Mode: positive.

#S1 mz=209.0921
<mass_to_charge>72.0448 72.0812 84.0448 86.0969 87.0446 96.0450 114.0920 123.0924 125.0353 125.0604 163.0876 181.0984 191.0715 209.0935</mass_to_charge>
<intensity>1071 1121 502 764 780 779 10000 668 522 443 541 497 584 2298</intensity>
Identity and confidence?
Likely formula C10H12N2O3 ([M+H]+, ion C10H13N2O3+). CE 30.

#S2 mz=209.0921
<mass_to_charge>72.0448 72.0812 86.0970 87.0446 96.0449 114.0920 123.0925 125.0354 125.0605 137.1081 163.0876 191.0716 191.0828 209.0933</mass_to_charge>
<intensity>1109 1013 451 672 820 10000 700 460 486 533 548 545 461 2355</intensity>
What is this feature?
Likely formula C10H12N2O3 ([M+H]+, ion C10H13N2O3+). CE 30.

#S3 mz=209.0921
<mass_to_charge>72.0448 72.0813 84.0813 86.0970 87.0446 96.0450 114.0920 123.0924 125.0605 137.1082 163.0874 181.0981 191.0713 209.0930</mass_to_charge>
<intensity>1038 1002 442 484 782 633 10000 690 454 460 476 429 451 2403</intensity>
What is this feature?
Likely formula C10H12N2O3 ([M+H]+, ion C10H13N2O3+). CE 30.

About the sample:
Mass spectrometer: Thermo Orbitrap Exploris 480
Preparation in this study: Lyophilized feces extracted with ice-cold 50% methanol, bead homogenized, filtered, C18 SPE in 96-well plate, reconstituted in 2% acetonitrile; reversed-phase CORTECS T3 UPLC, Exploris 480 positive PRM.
Sample metadata: clinical group: ME/CFS patient; extract: 50% methanol, C18 solid phase extraction; material: feces; condition: MECFS; chromatography: Reversed phase; CORTECS UPLC T3 (50 x 2.1mm, 1.6um)
Project: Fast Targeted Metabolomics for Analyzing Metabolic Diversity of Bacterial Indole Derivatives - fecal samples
